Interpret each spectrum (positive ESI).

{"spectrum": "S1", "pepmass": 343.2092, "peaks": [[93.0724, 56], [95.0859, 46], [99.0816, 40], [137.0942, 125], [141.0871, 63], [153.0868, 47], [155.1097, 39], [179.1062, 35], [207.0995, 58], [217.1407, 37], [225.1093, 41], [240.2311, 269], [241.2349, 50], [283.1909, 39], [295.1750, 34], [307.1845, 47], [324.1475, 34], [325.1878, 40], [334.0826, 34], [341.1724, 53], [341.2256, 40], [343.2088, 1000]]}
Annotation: Ion formula probably C16H32NaO6+. This ion alone may not settle the call. Eluted at 4.6 min.

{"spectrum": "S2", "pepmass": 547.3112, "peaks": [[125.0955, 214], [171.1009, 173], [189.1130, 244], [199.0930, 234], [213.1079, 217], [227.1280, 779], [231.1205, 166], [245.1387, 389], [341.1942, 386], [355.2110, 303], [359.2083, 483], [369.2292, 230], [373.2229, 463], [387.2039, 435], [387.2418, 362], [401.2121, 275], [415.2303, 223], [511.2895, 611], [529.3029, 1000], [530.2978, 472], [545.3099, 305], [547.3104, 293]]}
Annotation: Mass differences fit 2 H2O to 511.2895. By mass alone: 171.1009 C9H15O3+, 125.0955 C8H13O+. Eluted at 4.6 min.

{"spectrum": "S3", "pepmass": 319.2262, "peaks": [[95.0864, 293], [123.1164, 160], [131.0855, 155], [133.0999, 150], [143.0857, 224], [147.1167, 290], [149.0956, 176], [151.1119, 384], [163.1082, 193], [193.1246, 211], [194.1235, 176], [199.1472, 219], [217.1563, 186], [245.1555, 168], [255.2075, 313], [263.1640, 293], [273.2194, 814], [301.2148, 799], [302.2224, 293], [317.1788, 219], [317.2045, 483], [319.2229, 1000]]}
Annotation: Mass differences fit H2O to 301.2148, CH2O2 to 273.2194. By mass alone: 149.0956 C10H13O+, 147.1167 C11H15+, 133.0999 C10H13+, 131.0855 C10H11+, 123.1164 C9H15+. Eluted at 4.6 min.

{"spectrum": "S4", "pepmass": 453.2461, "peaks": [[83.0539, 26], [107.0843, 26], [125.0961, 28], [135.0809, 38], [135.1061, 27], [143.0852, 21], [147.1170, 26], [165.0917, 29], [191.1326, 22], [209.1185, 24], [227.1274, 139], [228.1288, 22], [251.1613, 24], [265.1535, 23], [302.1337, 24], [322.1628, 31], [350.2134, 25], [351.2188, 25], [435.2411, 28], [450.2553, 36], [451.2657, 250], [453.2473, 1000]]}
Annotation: Possibly a dimer of the ion at 227.1274. By mass alone: 143.0852 C11H11+, 125.0961 C8H13O+. Eluted at 4.6 min.

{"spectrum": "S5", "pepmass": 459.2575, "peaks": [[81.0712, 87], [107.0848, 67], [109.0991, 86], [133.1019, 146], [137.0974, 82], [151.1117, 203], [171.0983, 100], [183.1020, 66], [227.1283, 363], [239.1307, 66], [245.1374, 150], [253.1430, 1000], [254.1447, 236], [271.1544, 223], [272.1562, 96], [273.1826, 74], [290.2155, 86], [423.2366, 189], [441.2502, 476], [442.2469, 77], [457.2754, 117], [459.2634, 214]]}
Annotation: By mass alone: 151.1117 C10H15O+, 107.0848 C8H11+. Eluted at 4.6 min.

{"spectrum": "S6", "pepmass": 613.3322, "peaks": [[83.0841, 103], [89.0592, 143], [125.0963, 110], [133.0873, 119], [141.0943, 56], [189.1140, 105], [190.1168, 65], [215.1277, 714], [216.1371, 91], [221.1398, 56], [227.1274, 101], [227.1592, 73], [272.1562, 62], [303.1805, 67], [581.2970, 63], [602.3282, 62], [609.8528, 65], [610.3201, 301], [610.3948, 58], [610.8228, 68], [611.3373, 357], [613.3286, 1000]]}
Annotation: By mass alone: 125.0963 C8H13O+, 89.0592 C4H9O2+. Possible markers: 89.0592 (polyethylene glycol unit). Eluted at 4.6 min.

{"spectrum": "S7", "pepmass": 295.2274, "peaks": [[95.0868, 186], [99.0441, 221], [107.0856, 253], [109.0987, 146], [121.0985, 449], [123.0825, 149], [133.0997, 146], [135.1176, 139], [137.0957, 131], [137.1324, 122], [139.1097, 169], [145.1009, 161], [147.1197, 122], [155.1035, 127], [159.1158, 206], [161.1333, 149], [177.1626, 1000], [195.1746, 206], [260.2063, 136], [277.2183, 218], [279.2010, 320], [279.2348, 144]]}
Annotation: The ion is C18H31O3+. Eluted at 4.7 min.

{"spectrum": "S8", "pepmass": 343.2943, "peaks": [[119.0882, 40], [121.0988, 47], [123.0808, 36], [123.1179, 43], [125.0930, 51], [165.0894, 37], [179.1055, 32], [189.1122, 42], [209.0112, 40], [211.1365, 43], [232.1686, 45], [240.2302, 1000, "C15H30NO+"], [241.2318, 173], [249.1860, 33], [287.2372, 36], [289.1787, 68], [293.1819, 40], [298.1436, 30], [321.2147, 42], [341.1917, 72], [341.2294, 38], [343.2909, 113, "precursor"]]}
Annotation: Ion formula probably C19H39N2O3+. Class: Carboxylic acids and derivatives. (p = 0.89). Eluted at 4.5 min.

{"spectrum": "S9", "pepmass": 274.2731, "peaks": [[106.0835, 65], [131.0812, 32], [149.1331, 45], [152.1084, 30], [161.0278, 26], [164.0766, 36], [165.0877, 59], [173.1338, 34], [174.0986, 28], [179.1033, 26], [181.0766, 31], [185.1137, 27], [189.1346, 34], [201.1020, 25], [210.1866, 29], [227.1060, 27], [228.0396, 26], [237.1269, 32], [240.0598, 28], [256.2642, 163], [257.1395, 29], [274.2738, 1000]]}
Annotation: The ion is C16H36NO2+. This scan alone may not settle the call. Eluted at 4.6 min.

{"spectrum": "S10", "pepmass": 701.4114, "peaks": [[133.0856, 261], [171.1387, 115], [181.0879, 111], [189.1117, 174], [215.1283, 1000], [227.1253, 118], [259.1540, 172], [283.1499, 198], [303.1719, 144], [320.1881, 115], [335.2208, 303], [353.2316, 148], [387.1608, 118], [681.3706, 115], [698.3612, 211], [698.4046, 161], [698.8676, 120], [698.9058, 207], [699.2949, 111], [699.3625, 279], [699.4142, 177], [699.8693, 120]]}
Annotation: By mass alone: 133.0856 C6H13O3+. Possible markers: 133.0856 (polyethylene glycol unit). Eluted at 4.7 min.

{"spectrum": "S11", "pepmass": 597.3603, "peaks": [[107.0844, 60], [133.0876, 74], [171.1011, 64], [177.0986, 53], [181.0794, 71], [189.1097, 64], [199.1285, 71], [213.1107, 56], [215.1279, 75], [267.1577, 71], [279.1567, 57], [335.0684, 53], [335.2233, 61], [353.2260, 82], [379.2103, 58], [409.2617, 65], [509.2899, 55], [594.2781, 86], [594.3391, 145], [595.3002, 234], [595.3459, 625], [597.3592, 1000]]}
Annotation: By mass alone: 171.1011 C9H15O3+, 107.0844 C8H11+. Eluted at 4.7 min.

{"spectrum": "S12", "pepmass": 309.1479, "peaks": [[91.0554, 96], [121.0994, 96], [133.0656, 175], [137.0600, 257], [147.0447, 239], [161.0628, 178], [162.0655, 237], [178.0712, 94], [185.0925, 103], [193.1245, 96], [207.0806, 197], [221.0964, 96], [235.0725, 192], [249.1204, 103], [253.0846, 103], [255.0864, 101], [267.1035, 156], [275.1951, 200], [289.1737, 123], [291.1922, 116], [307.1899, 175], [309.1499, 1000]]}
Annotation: Mass differences fit C4H8 to 253.0846. Eluted at 4.6 min.

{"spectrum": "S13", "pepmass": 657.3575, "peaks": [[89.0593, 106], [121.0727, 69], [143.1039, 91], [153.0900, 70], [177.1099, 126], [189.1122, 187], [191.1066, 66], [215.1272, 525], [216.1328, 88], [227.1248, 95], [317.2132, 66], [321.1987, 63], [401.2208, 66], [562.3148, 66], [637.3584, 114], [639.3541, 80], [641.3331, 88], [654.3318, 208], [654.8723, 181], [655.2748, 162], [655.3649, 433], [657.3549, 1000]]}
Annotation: Ion formula probably C35H54NaO10+. This scan alone may not settle the call. Eluted at 4.6 min.

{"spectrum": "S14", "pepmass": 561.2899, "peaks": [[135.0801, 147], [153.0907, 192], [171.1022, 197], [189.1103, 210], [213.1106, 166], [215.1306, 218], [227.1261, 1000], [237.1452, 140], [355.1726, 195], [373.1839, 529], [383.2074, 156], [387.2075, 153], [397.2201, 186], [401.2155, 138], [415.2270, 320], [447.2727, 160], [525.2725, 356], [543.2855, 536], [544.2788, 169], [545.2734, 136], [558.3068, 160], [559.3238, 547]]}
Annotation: By mass alone: 153.0907 C9H13O2+, 135.0801 C9H11O+. Eluted at 4.6 min.

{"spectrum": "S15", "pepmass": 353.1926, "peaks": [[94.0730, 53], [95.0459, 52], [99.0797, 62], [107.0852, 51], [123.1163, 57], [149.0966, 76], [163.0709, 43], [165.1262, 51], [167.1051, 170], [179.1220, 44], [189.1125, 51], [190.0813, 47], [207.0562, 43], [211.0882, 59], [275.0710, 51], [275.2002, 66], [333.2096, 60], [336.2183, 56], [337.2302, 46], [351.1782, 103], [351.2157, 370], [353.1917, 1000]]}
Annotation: By mass alone: 123.1163 C9H15+, 107.0852 C8H11+. Eluted at 4.5 min.

{"spectrum": "S16", "pepmass": 471.2585, "peaks": [[97.0990, 117], [125.0955, 165, "C8H13O+"], [137.1314, 103, "C10H17+"], [145.0999, 127, "C11H13+"], [163.1101, 222, "C11H15O+"], [189.1111, 231, "C9H17O4+"], [209.1147, 185], [227.1272, 1000, "C12H19O4+"], [228.1281, 118], [245.0655, 76, "C10H13O7+"], [245.1367, 933, "C12H21O5+"], [246.1414, 119], [283.1520, 717, "C15H23O5+"], [284.1542, 93], [319.1114, 71], [435.2712, 86], [451.2379, 72], [453.2449, 718, "C24H37O8+"], [454.2482, 211], [455.2509, 88], [469.2206, 140], [469.2758, 118]]}
Annotation: Ion formula probably C24H39O9+. (p = 0.61). Eluted at 4.5 min.

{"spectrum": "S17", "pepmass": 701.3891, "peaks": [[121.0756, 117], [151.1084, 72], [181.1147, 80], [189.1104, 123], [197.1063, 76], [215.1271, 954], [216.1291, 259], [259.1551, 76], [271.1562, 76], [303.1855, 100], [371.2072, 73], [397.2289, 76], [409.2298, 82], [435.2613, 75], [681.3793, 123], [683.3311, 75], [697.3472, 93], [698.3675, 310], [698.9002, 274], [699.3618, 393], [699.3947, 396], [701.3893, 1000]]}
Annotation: Mass differences fit HF to 681.3793. By mass alone: 121.0756 C7H9N2+. Eluted at 4.6 min.

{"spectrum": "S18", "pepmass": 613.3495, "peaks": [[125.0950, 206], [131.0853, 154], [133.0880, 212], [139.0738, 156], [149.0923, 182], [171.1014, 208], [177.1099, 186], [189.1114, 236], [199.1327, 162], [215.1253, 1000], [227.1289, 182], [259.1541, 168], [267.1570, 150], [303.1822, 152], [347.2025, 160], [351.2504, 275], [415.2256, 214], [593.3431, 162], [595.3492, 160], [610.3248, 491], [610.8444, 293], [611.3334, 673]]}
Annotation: By mass alone: 171.1014 C9H15O3+, 131.0853 C10H11+. Eluted at 4.6 min.

{"spectrum": "S19", "pepmass": 193.1576, "peaks": [[81.0661, 29], [91.0555, 26], [93.0677, 159], [107.0891, 26], [119.0488, 141], [119.0848, 25], [124.1120, 38], [131.0812, 44], [133.1007, 30], [135.0831, 31], [135.1162, 1000, "C10H15+"], [136.1192, 69], [137.0934, 40], [146.1089, 40], [147.0826, 25], [173.1291, 31], [175.0960, 43], [175.1471, 332, "C13H19+"], [176.1510, 39], [180.0846, 46], [189.1143, 35], [193.1561, 133, "precursor"]]}
Annotation: C13H21O+; most likely C13H20O as [M+H]+. No structure assigned. This scan alone may not settle the call. (p = 0.80). Eluted at 4.5 min.

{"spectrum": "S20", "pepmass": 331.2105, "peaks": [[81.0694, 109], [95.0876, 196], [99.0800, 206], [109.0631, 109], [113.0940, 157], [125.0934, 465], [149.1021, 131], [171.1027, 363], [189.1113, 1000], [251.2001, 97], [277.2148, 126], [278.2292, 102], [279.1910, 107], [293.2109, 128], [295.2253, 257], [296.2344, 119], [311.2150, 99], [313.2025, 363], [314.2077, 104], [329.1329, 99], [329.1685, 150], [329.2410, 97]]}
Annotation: By mass alone: 99.0800 C6H11O+, 81.0694 C6H9+. Eluted at 4.6 min.

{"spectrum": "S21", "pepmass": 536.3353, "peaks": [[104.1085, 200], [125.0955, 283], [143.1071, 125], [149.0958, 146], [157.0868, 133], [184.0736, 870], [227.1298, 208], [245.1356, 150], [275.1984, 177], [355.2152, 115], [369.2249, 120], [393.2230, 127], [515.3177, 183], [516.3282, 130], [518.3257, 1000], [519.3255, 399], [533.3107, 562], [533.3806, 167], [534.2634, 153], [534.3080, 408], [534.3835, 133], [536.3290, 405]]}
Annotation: The ion is C26H51NO8P+. This scan alone may not settle the call. Eluted at 4.7 min.

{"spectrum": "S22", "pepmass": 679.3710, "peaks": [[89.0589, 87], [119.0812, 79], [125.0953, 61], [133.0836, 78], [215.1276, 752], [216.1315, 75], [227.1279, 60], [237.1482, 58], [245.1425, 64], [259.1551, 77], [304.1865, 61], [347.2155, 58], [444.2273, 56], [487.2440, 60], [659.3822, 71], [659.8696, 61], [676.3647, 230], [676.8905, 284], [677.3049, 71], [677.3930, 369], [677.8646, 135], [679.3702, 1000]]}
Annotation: By mass alone: 119.0812 C4H11N2O2+, 89.0589 C4H9O2+. Eluted at 4.6 min.
